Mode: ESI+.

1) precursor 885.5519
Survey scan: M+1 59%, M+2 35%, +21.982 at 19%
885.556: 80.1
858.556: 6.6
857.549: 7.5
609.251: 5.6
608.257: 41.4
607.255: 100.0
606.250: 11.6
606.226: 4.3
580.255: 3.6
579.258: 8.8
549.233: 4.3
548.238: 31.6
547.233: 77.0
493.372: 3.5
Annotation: Likely formula C55H72N4O6 ([M+H]+, ion C55H73N4O6+). Likely class: Tetrapyrroles and derivatives. Estimated probability 0.89. RT 5.2 min. Energy setting: 20.
Chance of each structure for C55H72N4O6 [M+H]+: C=CC1=C(C)C2=NC1=CC1=NC(=C(CC)C1=CO)C=c1[nH]c3c(c1C)C(=O)C(C(=O)OC)C=3C1=NC(=C2)C(C)C1CCC(=O)OCC=C(C)CCCC(C)CCCC(C)CCCC(C)C, p=0.30; C=CC1=C(C)C2=NC1=CC1=NC(=CC3=NC4=C(C5=NC(=C2)C(C)C5CCC(=O)OCC=C(C)CCCC(C)CCCC(C)CCCC(C)C)C(O)(C(=O)OC)C(=O)C4=C3C)C(CC)=C1C, p=0.07; C=CC1=C2C=C3N=C(C=c4[nH]c5c(c4C)C(=O)C(C(=O)OC)C=5C4=NC(=CC(=N2)C1=CO)C(C)C4CCC(=O)OCC=C(C)CCCC(C)CCCC(C)CCCC(C)C)C(CC)=C3C, p=0.04; other, p=0.59
Assigned peaks: m/z 547.233 C33H31N4O4+; m/z 579.258 C34H35N4O5+; m/z 606.250 C35H34N4O6+•; m/z 607.255 C35H35N4O6+; m/z 885.556 C55H73N4O6+ (precursor)

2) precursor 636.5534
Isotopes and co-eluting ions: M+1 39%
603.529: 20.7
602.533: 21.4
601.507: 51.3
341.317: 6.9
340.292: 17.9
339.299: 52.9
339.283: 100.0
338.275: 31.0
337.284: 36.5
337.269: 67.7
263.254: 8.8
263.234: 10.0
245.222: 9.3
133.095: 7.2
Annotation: The ion is C39H74NO5+. Some main peaks are unassigned, so the spectrum may be mixed. RT 5.2 min. Energy setting: 20.

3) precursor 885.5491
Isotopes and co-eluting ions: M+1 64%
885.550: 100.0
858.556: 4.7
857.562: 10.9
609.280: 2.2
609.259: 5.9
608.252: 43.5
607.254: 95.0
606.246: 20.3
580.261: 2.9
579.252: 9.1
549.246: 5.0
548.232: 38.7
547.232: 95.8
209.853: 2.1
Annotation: Likely formula C55H72N4O6 ([M+H]+, ion C55H73N4O6+). Likely class: Tetrapyrroles and derivatives. Estimated probability 0.90. RT 5.2 min. Energy setting: 20.
Chance of each structure for C55H72N4O6 [M+H]+: C=CC1=C(C)C2=NC1=CC1=NC(=C(CC)C1=CO)C=c1[nH]c3c(c1C)C(=O)C(C(=O)OC)C=3C1=NC(=C2)C(C)C1CCC(=O)OCC=C(C)CCCC(C)CCCC(C)CCCC(C)C, p=0.30; C=CC1=C(C)C2=NC1=CC1=NC(=CC3=NC4=C(C5=NC(=C2)C(C)C5CCC(=O)OCC=C(C)CCCC(C)CCCC(C)CCCC(C)C)C(O)(C(=O)OC)C(=O)C4=C3C)C(CC)=C1C, p=0.07; C=CC1=C2C=C3N=C(C=c4[nH]c5c(c4C)C(=O)C(C(=O)OC)C=5C4=NC(=CC(=N2)C1=CO)C(C)C4CCC(=O)OCC=C(C)CCCC(C)CCCC(C)CCCC(C)C)C(CC)=C3C, p=0.04; other, p=0.59
Assigned peaks: m/z 547.232 C33H31N4O4+; m/z 548.232 C34H32N2O5+•; m/z 579.252 C35H35N2O6+; m/z 606.246 C35H34N4O6+•; m/z 607.254 C35H35N4O6+; m/z 857.562 C54H73N4O5+ (loss of CO); m/z 885.550 C55H73N4O6+ (precursor)

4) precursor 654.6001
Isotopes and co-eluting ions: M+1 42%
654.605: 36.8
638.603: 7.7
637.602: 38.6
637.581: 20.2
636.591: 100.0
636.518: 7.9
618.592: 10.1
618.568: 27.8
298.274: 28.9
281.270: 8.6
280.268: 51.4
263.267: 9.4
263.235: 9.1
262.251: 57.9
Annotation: Likely formula C40H79NO5 ([M+H]+, ion C40H80NO5+). Likely class: Sphingolipids. A better scan would help confirm this. Estimated probability 0.89. RT 5.2 min. Energy setting: 20.
Assigned peaks: m/z 298.274 C18H36NO2+; m/z 636.591 C40H78NO4+ (loss of H2O); m/z 654.605 C40H80NO5+ (precursor)

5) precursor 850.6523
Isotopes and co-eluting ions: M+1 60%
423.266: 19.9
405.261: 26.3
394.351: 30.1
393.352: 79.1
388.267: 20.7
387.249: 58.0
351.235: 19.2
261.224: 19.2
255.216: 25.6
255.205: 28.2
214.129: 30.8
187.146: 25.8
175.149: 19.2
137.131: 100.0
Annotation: Unassigned. RT 5.2 min. Energy setting: 20.

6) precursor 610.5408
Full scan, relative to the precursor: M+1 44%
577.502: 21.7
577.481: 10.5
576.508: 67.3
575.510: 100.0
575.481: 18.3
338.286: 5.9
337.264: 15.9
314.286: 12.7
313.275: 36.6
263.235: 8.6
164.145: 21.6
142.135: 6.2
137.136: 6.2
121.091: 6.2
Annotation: The ion is C37H72NO5+. A better scan would help confirm this. RT 5.2 min. Energy setting: 20.

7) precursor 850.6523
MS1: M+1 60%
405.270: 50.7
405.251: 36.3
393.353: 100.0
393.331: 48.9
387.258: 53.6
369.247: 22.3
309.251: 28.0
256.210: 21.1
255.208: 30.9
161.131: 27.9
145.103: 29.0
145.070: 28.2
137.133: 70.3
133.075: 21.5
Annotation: By mass alone: 137.133 C10H17+, 133.075 C8H9N2+. RT 5.2 min. Energy setting: 20.

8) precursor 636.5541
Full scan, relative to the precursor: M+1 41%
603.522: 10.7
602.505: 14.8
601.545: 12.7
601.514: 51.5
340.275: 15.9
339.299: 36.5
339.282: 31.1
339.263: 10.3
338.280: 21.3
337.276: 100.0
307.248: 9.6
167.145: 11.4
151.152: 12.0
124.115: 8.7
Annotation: The ion is C39H74NO5+. RT 5.2 min. Energy setting: 20.

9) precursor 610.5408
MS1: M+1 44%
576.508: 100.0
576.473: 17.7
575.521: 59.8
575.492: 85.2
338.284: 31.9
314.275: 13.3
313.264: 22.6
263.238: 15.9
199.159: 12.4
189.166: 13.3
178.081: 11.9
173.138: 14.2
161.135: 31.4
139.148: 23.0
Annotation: The ion is C37H72NO5+. A better scan would help confirm this. RT 5.2 min. Energy setting: 20.

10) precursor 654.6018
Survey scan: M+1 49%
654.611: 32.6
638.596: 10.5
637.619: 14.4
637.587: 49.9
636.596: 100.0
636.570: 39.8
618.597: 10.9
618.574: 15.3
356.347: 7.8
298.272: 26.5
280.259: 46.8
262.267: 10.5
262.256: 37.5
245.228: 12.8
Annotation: Likely formula C40H79NO5 ([M+H]+, ion C40H80NO5+). RT 5.2 min. Energy setting: 20.

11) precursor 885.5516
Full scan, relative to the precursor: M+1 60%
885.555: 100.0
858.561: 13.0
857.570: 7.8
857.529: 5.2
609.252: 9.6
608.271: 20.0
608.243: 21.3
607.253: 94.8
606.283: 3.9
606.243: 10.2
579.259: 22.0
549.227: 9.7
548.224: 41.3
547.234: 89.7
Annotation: Tentative composition C55H73N4O6+. Likely class: Tetrapyrroles and derivatives. Estimated probability 0.51. RT 5.2 min. Energy setting: 20.
Chance of each structure for C55H72N4O6 [M+H]+: Pheophytin-b, C=Cc1c(C)c2cc3nc(c4c5[nH]c(cc6nc(cc1[nH]2)C(C=O)=C6CC)c(C)c5C(=O)C4C(=O)OC)C(CCC(=O)OCC=C(C)CCCC(C)CCCC(C)CCCC(C)C)C3C, p=0.30; other, p=0.70
Assigned peaks: m/z 547.234 C33H31N4O4+; m/z 579.259 C34H35N4O5+; m/z 606.283 C38H40NO6+; m/z 607.253 C35H35N4O6+; m/z 885.555 C55H73N4O6+ (precursor)

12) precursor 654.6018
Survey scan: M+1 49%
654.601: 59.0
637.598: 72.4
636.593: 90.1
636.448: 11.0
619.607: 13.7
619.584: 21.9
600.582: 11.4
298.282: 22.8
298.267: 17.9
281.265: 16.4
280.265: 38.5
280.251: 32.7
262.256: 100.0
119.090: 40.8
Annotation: Tentative composition C40H80NO5+. RT 5.2 min. Energy setting: 20.

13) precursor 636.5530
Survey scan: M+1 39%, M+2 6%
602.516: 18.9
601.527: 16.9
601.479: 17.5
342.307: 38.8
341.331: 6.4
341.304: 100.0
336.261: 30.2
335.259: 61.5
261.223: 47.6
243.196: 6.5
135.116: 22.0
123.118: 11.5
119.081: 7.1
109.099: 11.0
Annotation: Likely formula C39H70O5 ([M+NH4]+, ion C39H74NO5+). Likely class: Glycerolipids. Estimated probability 0.98. RT 5.3 min. Energy setting: 20.
Assigned peaks: m/z 123.118 C9H15+; m/z 243.196 C14H27O3+; m/z 261.223 C18H29O+; m/z 335.259 C21H35O3+; m/z 341.304 C21H41O3+; m/z 602.516 C38H68NO4+ (loss of CH6O)

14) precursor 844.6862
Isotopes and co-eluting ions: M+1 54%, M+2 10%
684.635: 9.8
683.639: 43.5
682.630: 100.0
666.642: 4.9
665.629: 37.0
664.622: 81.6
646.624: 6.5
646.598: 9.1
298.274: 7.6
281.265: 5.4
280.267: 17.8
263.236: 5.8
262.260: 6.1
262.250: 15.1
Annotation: The ion is C48H94NO10+. Likely class: Sphingolipids. Estimated probability 0.98. RT 5.3 min. Energy setting: 20.
Assigned peaks: m/z 263.236 C18H31O+; m/z 298.274 C18H36NO2+; m/z 646.598 C38H80NO6+; m/z 664.622 C42H82NO4+; m/z 666.642 C42H84NO4+

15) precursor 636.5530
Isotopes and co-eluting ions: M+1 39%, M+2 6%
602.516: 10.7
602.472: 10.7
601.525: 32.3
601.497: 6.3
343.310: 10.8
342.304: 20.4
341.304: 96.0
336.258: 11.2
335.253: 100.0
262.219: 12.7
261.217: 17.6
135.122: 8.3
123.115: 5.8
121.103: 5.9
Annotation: The ion is C39H74NO5+. A better scan would help confirm this. Some main peaks are unassigned, so the spectrum may be mixed. RT 5.3 min. Energy setting: 20.

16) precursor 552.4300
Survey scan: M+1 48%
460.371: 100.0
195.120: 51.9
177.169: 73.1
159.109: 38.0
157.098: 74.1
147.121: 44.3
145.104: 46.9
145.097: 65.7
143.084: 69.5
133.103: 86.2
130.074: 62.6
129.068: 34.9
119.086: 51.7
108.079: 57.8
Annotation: By mass alone: 145.097 C6H13N2O2+, 119.086 C9H11+. RT 5.3 min. Energy setting: 20.

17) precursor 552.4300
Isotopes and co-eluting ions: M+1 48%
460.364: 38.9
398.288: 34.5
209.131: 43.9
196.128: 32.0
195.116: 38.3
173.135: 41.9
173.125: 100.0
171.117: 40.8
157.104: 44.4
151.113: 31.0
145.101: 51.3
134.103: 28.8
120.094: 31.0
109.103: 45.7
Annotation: By mass alone: 171.117 C13H15+, 145.101 C11H13+. RT 5.3 min. Energy setting: 20.

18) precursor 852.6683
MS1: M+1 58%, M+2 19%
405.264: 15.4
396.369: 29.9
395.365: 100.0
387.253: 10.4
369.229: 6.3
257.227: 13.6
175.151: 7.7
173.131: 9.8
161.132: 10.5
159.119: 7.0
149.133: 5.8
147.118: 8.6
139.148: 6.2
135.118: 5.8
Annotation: Tentative composition C53H90NO7+. RT 5.3 min. Energy setting: 20.

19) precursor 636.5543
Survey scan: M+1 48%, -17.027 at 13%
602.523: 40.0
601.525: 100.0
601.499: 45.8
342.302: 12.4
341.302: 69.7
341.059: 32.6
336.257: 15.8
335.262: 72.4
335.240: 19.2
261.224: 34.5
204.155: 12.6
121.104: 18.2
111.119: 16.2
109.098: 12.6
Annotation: The ion is C39H74NO5+. A better scan would help confirm this. RT 5.4 min. Energy setting: 20.

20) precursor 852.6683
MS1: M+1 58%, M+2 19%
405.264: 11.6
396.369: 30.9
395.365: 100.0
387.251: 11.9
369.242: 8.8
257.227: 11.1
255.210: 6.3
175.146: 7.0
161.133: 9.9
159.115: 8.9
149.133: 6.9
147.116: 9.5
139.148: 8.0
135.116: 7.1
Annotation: Likely 18:3-Glc-Stigmasterol, CCC=CCC=CCC=CCCCCCCCC(=O)OCC1OC(OC2CCC3(C)C(=CCC4C3CCC3(C)C(C(C)C=CC(CC)C(C)C)CCC43)C2)C(O)C(O)C1O or a close isomer (C53H86O7, [M+NH4]+). Likely class: Steroids and steroid derivatives. Estimated probability 0.79. RT 5.4 min. Energy setting: 20.
Chance of each structure for C53H86O7 [M+NH4]+: 18:3-Glc-Stigmasterol, CCC=CCC=CCC=CCCCCCCCC(=O)OCC1OC(OC2CCC3(C)C(=CCC4C3CCC3(C)C(C(C)C=CC(CC)C(C)C)CCC43)C2)C(O)C(O)C1O, p=0.11; other, p=0.89
Assigned peaks: m/z 135.116 C10H15+; m/z 139.148 C10H19+; m/z 147.116 C11H15+; m/z 149.133 C11H17+; m/z 161.133 C12H17+; m/z 255.210 C19H27+; m/z 257.227 C19H29+; m/z 369.242 C24H33O3+; m/z 395.365 C29H47+; m/z 405.264 C24H37O5+

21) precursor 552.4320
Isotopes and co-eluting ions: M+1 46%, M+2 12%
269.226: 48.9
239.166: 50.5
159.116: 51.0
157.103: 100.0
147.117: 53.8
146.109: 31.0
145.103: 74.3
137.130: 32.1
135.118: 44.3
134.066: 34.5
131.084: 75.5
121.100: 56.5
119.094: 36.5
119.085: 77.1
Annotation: By mass alone: 147.117 C11H15+, 135.118 C10H15+, 119.085 C9H11+. RT 5.4 min. Energy setting: 20.

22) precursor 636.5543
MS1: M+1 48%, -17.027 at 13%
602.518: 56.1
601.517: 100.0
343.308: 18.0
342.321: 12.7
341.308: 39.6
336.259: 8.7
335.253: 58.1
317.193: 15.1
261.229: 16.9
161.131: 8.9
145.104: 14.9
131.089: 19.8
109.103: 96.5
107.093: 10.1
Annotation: The ion is C39H74NO5+. A better scan would help confirm this. RT 5.4 min. Energy setting: 20.

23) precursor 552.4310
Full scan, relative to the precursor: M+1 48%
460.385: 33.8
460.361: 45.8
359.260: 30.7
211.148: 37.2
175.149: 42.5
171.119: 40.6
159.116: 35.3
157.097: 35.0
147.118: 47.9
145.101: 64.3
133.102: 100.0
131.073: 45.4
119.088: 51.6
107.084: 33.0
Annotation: By mass alone: 159.116 C12H15+, 145.101 C11H13+, 133.102 C10H13+. RT 5.4 min. Energy setting: 20.

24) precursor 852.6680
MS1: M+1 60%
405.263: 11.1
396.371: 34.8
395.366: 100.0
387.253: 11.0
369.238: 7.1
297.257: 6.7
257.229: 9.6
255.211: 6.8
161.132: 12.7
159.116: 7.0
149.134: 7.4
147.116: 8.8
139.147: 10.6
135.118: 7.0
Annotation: Likely 18:3-Glc-Stigmasterol, CCC=CCC=CCC=CCCCCCCCC(=O)OCC1OC(OC2CCC3(C)C(=CCC4C3CCC3(C)C(C(C)C=CC(CC)C(C)C)CCC43)C2)C(O)C(O)C1O or a close isomer (C53H86O7, [M+NH4]+). Likely class: Steroids and steroid derivatives. Estimated probability 0.79. RT 5.4 min. Energy setting: 20.
Chance of each structure for C53H86O7 [M+NH4]+: 18:3-Glc-Stigmasterol, CCC=CCC=CCC=CCCCCCCCC(=O)OCC1OC(OC2CCC3(C)C(=CCC4C3CCC3(C)C(C(C)C=CC(CC)C(C)C)CCC43)C2)C(O)C(O)C1O, p=0.11; other, p=0.89
Assigned peaks: m/z 135.118 C10H15+; m/z 147.116 C11H15+; m/z 159.116 C12H15+; m/z 161.132 C12H17+; m/z 255.211 C19H27+; m/z 297.257 C22H33+; m/z 387.253 C24H35O4+; m/z 395.366 C29H47+; m/z 405.263 C24H37O5+

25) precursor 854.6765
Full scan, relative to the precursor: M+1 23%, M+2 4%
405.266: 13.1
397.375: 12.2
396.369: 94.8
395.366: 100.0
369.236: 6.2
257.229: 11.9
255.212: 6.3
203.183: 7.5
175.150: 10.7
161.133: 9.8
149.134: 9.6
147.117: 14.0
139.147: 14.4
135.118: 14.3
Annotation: The ion is C53H90NO7+. What was isolated is the M+2 isotope of that ion. RT 5.4 min. Energy setting: 20.

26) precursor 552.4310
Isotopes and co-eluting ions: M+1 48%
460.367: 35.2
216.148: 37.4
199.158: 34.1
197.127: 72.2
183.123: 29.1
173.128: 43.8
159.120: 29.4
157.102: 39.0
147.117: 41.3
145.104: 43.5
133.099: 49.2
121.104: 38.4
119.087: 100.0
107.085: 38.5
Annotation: By mass alone: 157.102 C12H13+, 147.117 C11H15+, 107.085 C8H11+. RT 5.4 min. Energy setting: 20.

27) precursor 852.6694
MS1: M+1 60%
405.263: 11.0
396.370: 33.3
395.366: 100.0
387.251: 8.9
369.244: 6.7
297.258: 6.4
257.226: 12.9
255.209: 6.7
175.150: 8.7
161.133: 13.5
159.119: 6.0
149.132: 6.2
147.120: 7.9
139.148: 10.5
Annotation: Likely 18:3-Glc-Stigmasterol, CCC=CCC=CCC=CCCCCCCCC(=O)OCC1OC(OC2CCC3(C)C(=CCC4C3CCC3(C)C(C(C)C=CC(CC)C(C)C)CCC43)C2)C(O)C(O)C1O or a close isomer (C53H86O7, [M+NH4]+). Estimated probability 0.80. RT 5.4 min. Energy setting: 20.
Chance of each structure for C53H86O7 [M+NH4]+: 18:3-Glc-Stigmasterol, CCC=CCC=CCC=CCCCCCCCC(=O)OCC1OC(OC2CCC3(C)C(=CCC4C3CCC3(C)C(C(C)C=CC(CC)C(C)C)CCC43)C2)C(O)C(O)C1O, p=0.11; other, p=0.89
Assigned peaks: m/z 139.148 C10H19+; m/z 149.132 C11H17+; m/z 161.133 C12H17+; m/z 257.226 C19H29+; m/z 297.258 C22H33+; m/z 369.244 C24H33O3+; m/z 387.251 C24H35O4+; m/z 395.366 C29H47+; m/z 405.263 C24H37O5+

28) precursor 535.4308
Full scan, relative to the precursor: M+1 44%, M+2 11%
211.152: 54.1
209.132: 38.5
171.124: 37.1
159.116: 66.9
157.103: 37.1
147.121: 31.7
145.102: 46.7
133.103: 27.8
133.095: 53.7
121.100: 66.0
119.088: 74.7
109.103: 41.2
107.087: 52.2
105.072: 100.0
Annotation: Tentative composition C40H55+. A better scan would help confirm this. Some main peaks are unassigned, so the spectrum may be mixed. RT 5.4 min. Energy setting: 20.

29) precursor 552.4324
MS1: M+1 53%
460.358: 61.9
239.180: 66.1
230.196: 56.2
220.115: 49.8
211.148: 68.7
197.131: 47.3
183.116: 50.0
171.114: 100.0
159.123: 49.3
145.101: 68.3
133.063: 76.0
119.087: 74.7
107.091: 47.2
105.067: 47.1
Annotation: By mass alone: 145.101 C11H13+. RT 5.4 min. Energy setting: 20.

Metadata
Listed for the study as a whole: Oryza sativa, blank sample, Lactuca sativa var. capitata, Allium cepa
Acquired on: Waters Xevo G2 Q-Tof
Sample metadata: organism: Momordica charantia var. pavel; tissue: leaf, stem; growth med: soil (promix and vermiculite); cultivar: Shimasanngo
Title: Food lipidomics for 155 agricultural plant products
